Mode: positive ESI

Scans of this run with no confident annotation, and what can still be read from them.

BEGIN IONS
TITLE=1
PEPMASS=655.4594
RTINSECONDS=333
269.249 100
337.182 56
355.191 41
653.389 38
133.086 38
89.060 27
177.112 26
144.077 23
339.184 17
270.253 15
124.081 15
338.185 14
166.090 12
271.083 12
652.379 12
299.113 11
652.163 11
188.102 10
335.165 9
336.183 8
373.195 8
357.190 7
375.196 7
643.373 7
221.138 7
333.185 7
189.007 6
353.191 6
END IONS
By mass alone: 89.060 C4H9O2+. No formula scored well. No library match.

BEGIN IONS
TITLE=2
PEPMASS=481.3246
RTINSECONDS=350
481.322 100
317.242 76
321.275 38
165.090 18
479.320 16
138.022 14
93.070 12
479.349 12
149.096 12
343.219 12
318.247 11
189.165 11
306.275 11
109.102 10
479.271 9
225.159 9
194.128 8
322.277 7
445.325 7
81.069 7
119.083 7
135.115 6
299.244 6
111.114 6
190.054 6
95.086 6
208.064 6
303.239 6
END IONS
By mass alone: 109.102 C8H13+, 95.086 C7H11+, 93.070 C7H9+. No formula scored well. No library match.

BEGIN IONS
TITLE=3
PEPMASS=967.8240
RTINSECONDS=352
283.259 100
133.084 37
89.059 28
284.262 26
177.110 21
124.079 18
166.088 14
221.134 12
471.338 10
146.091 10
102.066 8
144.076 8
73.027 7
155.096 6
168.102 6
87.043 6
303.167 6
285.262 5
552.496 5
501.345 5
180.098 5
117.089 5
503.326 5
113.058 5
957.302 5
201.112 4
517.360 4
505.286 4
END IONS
By mass alone: 89.059 C4H9O2+, 87.043 C4H7O2+, 73.027 C3H5O2+. No formula scored well. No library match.

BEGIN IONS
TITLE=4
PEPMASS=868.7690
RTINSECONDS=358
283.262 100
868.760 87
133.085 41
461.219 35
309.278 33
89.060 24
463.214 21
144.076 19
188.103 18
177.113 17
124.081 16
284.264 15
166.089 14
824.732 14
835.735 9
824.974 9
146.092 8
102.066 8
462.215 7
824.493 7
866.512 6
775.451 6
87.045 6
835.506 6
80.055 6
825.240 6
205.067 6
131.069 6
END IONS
By mass alone: 89.060 C4H9O2+, 87.045 C4H7O2+. No formula scored well. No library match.

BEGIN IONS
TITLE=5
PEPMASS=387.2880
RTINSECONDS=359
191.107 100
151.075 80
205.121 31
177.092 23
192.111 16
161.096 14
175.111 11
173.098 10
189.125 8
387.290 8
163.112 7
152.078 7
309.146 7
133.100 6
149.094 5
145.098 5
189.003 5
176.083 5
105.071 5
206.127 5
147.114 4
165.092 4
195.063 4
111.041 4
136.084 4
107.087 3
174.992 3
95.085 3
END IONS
Tentative composition C25H39O3+.
Fragment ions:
- 205.121 C13H17O2+
- 191.107 C12H15O2+
- 177.092 C11H13O2+
- 175.111 C12H15O+
- 165.092 C10H13O2+
- 163.112 C11H15O+
- 161.096 C11H13O+
- 151.075 C9H11O2+
- 133.100 C10H13+
Structure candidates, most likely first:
- 0.11 11'-Carboxy-gamma-chromanol, Cc1c(O)cc2c(c1C)OC(C)(CCCC(C)CCCC(C)CCC(=O)O)CC2 as [M+H-H2O]+
- 0.10 CCCCCCCC=CCC1(C)CCc2c(C)c(OC(C)=O)c(C)c(C)c2O1 as [M+H]+
- 0.06 CC(=O)C(C)CCCC(C)=CCCC1(C)CCc2c(C)c(O)c(C)c(C)c2O1 as [M+H]+
- 0.73 none of these

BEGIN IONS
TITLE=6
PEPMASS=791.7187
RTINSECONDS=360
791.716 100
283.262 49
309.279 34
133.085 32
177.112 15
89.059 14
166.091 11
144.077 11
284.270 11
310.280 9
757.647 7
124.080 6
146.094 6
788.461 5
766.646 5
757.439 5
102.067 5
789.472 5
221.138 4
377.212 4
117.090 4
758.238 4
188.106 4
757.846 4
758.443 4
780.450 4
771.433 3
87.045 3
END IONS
By mass alone: 89.059 C4H9O2+, 87.045 C4H7O2+. No formula scored well. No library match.

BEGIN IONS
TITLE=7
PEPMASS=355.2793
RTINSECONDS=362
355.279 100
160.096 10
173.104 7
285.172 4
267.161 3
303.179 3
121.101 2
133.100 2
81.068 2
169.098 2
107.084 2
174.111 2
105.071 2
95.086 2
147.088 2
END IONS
By mass alone: 121.101 C9H13+, 105.071 C8H9+, 95.086 C7H11+. No formula scored well. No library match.

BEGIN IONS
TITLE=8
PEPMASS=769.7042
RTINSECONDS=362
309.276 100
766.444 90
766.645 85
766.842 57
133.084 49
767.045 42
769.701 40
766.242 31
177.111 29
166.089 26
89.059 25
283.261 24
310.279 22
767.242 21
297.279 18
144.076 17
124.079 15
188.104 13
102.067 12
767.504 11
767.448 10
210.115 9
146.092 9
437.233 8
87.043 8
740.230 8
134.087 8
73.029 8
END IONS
By mass alone: 144.076 C5H10N3O2+, 89.059 C4H9O2+, 87.043 C4H7O2+, 73.029 C3H5O2+. No formula scored well. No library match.

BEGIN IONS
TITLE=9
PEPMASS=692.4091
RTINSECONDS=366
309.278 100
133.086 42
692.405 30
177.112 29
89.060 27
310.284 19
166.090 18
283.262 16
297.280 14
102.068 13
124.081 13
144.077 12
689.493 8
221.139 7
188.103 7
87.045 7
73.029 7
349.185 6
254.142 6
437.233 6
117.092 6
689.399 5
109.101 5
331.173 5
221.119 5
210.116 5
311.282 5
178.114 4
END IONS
By mass alone: 117.092 C6H13O2+, 89.060 C4H9O2+, 87.045 C4H7O2+, 73.029 C3H5O2+. No formula scored well. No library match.

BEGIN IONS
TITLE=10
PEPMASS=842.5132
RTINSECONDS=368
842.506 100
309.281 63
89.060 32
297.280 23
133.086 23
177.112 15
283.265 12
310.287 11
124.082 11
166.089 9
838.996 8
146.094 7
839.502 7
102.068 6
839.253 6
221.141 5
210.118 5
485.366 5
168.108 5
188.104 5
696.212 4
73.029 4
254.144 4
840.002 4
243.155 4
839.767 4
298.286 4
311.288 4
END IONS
By mass alone: 89.060 C4H9O2+, 73.029 C3H5O2+. No formula scored well. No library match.

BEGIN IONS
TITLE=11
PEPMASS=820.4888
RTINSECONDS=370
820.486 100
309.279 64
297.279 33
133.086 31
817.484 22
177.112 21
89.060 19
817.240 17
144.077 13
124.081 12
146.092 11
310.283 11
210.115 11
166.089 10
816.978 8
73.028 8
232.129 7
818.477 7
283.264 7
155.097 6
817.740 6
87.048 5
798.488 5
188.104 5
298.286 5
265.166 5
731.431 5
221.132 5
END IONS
By mass alone: 89.060 C4H9O2+, 73.028 C3H5O2+. No formula scored well. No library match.

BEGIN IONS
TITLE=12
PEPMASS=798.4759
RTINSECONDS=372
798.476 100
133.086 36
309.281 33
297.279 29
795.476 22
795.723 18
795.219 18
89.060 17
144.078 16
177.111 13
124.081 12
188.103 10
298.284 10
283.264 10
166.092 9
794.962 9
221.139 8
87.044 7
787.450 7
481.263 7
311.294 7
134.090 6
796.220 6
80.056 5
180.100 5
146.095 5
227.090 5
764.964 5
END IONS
By mass alone: 89.060 C4H9O2+, 87.044 C4H7O2+. No formula scored well. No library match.

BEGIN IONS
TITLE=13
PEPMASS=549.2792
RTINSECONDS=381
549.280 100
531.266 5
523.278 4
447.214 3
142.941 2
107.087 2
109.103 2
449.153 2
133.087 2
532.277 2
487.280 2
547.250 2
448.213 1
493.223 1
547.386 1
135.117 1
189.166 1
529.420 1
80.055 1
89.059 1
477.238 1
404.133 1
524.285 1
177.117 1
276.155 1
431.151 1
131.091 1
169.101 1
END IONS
Neutral losses: H2O to 531.266. Candidate ion formulas, none certain: C26H42N2NaO9+ 0.65. The first would be C26H42N2O9 as [M+Na]+. If C26H42N2NaO9+: peaks explained: 531.266 C26H40N2NaO8+, 487.280 C25H40N2NaO6+, 449.153 C19H26N2NaO9+, 404.133 C18H23NNaO8+, 276.155 C14H23NNaO3+, 169.101 C13H13+, 135.117 C10H15+, 107.087 C8H11+, 89.059 C4H9O2+. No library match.

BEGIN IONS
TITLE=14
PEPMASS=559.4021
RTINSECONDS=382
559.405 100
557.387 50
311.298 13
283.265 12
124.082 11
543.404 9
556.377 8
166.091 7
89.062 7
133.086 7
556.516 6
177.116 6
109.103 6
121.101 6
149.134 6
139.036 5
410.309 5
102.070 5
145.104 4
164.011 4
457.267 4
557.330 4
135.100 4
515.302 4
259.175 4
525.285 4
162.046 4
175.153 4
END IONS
By mass alone: 149.134 C11H17+, 109.103 C8H13+. No formula scored well. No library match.

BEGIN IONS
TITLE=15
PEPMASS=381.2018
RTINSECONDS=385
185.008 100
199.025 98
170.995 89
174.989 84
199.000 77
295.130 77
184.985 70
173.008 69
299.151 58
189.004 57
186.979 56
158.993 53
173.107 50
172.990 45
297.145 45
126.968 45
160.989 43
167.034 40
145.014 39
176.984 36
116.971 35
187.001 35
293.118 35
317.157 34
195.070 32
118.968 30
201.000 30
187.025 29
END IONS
Likely metal adduct ion.
